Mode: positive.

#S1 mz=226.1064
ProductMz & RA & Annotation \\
70.0643 & 118 & C4H8N+ \\
84.0796 & 59 & C5H10N+ \\
101.0584 & 67 & C5H9O2+ \\
108.0437 & 73 & C6H6NO+ \\
110.0699 & 52 &  \\
120.0797 & 118 & C8H10N+ \\
122.0934 & 35 &  \\
125.0707 & 65 &  \\
126.0531 & 1000 & C6H8NO2+ \\
127.0384 & 96 & C6H7O3+ loss of C5H9NO \\
133.0324 & 44 &  \\
136.0738 & 72 & C8H10NO+ loss of C3H6O3 \\
138.0537 & 45 & C7H8NO2+ loss of C4H8O2 \\
148.0965 & 71 &  \\
150.0879 & 35 &  \\
166.0485 & 35 &  \\
178.0874 & 43 &  \\
181.0955 & 35 &  \\
189.1022 & 40 &  \\
207.1117 & 111 &  \\
208.1046 & 59 &  \\
226.1060 & 342 & C11H16NO4+ (precursor) \\
Annotation: Likely formula C11H15NO4 ([M+H]+, ion C11H16NO4+). Confidence 0.82. Retention 0.6 min.
Possible structures for C11H15NO4 [M+H]+ (probability): CC1=CN(C2CCC(CO)O2)C(=O)CC1=O, p=6%; Cc1c(O)c(=O)ccn1C1CCC(CO)O1, p=5%; other, p=89%

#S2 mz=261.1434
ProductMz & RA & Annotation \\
84.0434 & 144 & C4H6NO+ \\
84.0797 & 547 & C5H10N+ \\
86.0587 & 73 & C4H8NO+ \\
86.0957 & 1000 & C5H12N+ \\
87.0422 & 81 & C4H7O2+ \\
100.0204 & 130 &  \\
102.0531 & 68 & C4H8NO2+ \\
110.0683 & 64 &  \\
111.0538 & 78 & C5H7N2O+ \\
114.0884 & 70 &  \\
122.0697 & 618 &  \\
126.0888 & 73 & C7H12NO+ \\
130.0483 & 272 & C5H8NO3+ \\
130.0844 & 93 & C6H12NO2+ \\
132.0990 & 220 &  \\
136.0738 & 65 & C8H10NO+ \\
144.0466 & 186 &  \\
146.0267 & 80 &  \\
146.0914 & 336 &  \\
148.0597 & 131 & C5H10NO4+ \\
200.0976 & 82 &  \\
200.1270 & 251 & C10H18NO3+ loss of CH3NO2 \\
Annotation: Ion formula probably C11H21N2O5+. Confidence 0.69. Retention 0.4 min.

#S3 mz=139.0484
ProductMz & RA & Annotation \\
66.0332 & 59 & C4H4N+ loss of C2H3NO2 \\
81.0445 & 55 & C4H5N2+ loss of C2H2O2 \\
82.0403 & 53 &  \\
93.0436 & 1000 & C5H5N2+ loss of CH2O2 \\
94.0509 & 54 &  \\
95.0580 & 119 &  \\
97.0357 & 30 &  \\
110.0331 & 72 &  \\
119.0334 & 84 &  \\
121.0378 & 588 & C6H5N2O+ loss of H2O \\
122.0400 & 44 &  \\
137.0441 & 189 &  \\
139.0490 & 100 &  \\
Annotation: [M+H]+ of C6H6N2O2, probably Urocanic acid, O=C(O)C=Cc1cnc[nH]1. Confidence 0.87. Retention 0.3 min.
Possible structures for C6H6N2O2 [M+H]+ (probability): Urocanic acid, O=C(O)C=Cc1cnc[nH]1, p=87%; other, p=13%

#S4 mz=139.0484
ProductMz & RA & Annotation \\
66.0337 & 45 & C4H4N+ loss of C2H3NO2 \\
81.0430 & 92 & C4H5N2+ loss of C2H2O2 \\
93.0431 & 1000 & C5H5N2+ loss of CH2O2 \\
94.0458 & 54 &  \\
95.0591 & 184 & C5H7N2+ loss of CO2 \\
96.0427 & 49 & C5H6NO+ loss of HNCO \\
96.0675 & 37 &  \\
97.0392 & 34 &  \\
119.0300 & 31 &  \\
121.0378 & 544 & C6H5N2O+ loss of H2O \\
122.0407 & 31 &  \\
137.0444 & 92 &  \\
139.0465 & 115 &  \\
Annotation: [M+H]+ of C6H6N2O2, probably Urocanic acid, O=C(O)C=Cc1cnc[nH]1. Class: Azoles. Confidence 0.87. Retention 0.3 min.
Possible structures for C6H6N2O2 [M+H]+ (probability): Urocanic acid, O=C(O)C=Cc1cnc[nH]1, p=87%; other, p=13%

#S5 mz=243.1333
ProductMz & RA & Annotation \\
70.0652 & 199 & C4H8N+ \\
80.0503 & 123 &  \\
83.0598 & 188 & C4H7N2+ \\
84.0431 & 510 & C4H6NO+ \\
84.0796 & 371 & C5H10N+ \\
85.0399 & 181 & C3H5N2O+ \\
86.0952 & 437 & C5H12N+ \\
100.0746 & 245 & C5H10NO+ \\
108.0452 & 151 &  \\
110.0225 & 572 & C5H4NO2+ \\
110.0598 & 193 & C6H8NO+ \\
113.1057 & 522 & C6H13N2+ \\
120.0811 & 131 &  \\
124.0376 & 307 & C6H6NO2+ \\
124.0734 & 129 & C7H10NO+ \\
126.0901 & 132 & C7H12NO+ \\
127.0251 & 132 & C5H5NO3+• \\
127.0495 & 182 & C5H7N2O2+ \\
141.1002 & 1000 & C7H13N2O+ \\
142.0479 & 424 & C6H8NO3+ \\
166.0858 & 359 & C9H12NO2+ loss of C2H7NO2 \\
241.1543 & 309 &  \\
Annotation: Ion formula probably C11H19N2O4+. Confidence 0.56. Retention 0.6 min.

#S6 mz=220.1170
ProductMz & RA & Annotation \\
70.0285 & 189 & C3H4NO+ \\
84.0810 & 138 & C5H10N+ \\
85.0649 & 203 & C5H9O+ \\
86.0954 & 802 & C5H12N+ \\
90.0544 & 437 & C3H8NO2+ \\
95.0495 & 279 &  \\
98.0230 & 358 & C4H4NO2+ \\
113.0579 & 163 & C6H9O2+ \\
120.0808 & 181 & C8H10N+ \\
123.0904 & 379 &  \\
124.0746 & 1000 & C7H10NO+ loss of C2H8O4 \\
130.0643 & 109 & C9H8N+ loss of H10O5 \\
132.1005 & 228 & C6H14NO2+ loss of C3H4O3 \\
142.0849 & 400 & C7H12NO2+ loss of C2H6O3 \\
146.0607 & 129 &  \\
158.0572 & 187 &  \\
172.0732 & 124 &  \\
174.0971 & 115 &  \\
184.0963 & 366 & C9H14NO3+ loss of 2 H2O \\
202.0465 & 125 &  \\
202.1074 & 247 &  \\
218.0794 & 789 &  \\
Annotation: Tentatively pantothenic acid, CC(C)(CO)C(O)C(=O)NCCC(=O)O (C9H17NO5, [M+H]+). Confidence 0.52. Retention 0.6 min.
Possible structures for C9H17NO5 [M+H]+ (probability): pantothenic acid, CC(C)(CO)C(O)C(=O)NCCC(=O)O, p=52%; 3-[(2,4-dihydroxy-4-methylpentanoyl)amino]propanoic acid, CC(C)(O)CC(O)C(=O)NCCC(=O)O, p=6%; other, p=42%

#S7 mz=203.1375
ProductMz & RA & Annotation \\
70.0643 & 157 & C4H8N+ \\
84.0436 & 86 & C4H6NO+ \\
84.0796 & 350 & C5H10N+ \\
86.0951 & 1000 & C5H12N+ \\
98.0943 & 69 & C6H12N+ \\
100.0762 & 87 &  \\
101.0598 & 79 & C5H9O2+ \\
107.0718 & 151 & C7H9N+• \\
125.0434 & 122 &  \\
126.0890 & 76 & C7H12NO+ loss of C2H7NO2 \\
129.0999 & 67 & C6H13N2O+ loss of C3H6O2 \\
130.0524 & 59 &  \\
134.0595 & 81 &  \\
138.0526 & 73 &  \\
140.0721 & 84 &  \\
140.1040 & 79 &  \\
142.0856 & 63 & C7H12NO2+ loss of C2H7NO \\
144.0775 & 163 &  \\
158.0928 & 130 &  \\
158.1147 & 83 & C8H16NO2+ loss of CH3NO \\
159.1009 & 65 & C8H15O3+ loss of CH4N2 \\
186.0871 & 67 &  \\
Annotation: Ion formula probably C9H19N2O3+. Confidence 0.53. Retention 0.4 min.

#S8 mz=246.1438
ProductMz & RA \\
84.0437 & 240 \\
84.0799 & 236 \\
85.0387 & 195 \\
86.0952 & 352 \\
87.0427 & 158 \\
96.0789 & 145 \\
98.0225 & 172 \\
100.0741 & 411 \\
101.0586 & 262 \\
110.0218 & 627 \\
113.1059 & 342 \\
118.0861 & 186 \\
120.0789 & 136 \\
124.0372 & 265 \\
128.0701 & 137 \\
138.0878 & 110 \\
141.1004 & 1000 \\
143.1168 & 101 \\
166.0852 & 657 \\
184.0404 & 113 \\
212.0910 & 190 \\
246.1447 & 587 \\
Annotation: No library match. Formula candidates: C10H20N3O4+ (89% of fragment height). By mass alone: 128.0701 C6H10NO2+, 118.0861 C5H12NO2+, 113.1059 C6H13N2+, 98.0225 C4H4NO2+, 87.0427 C4H7O2+, 86.0952 C5H12N+, 85.0387 C3H5N2O+, 84.0799 C5H10N+, 84.0437 C4H6NO+. Possible markers: 86.0952 (leucine or isoleucine immonium), 84.0799 (lysine or pipecolate immonium), 84.0437 (glutamate or glutamine fragment). Retention 0.5 min.

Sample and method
Organism: Homo sapiens
MS platform: maXis
Method: positive polarity, maXis Q-TOF
Material: homogenized human fecal material
Project: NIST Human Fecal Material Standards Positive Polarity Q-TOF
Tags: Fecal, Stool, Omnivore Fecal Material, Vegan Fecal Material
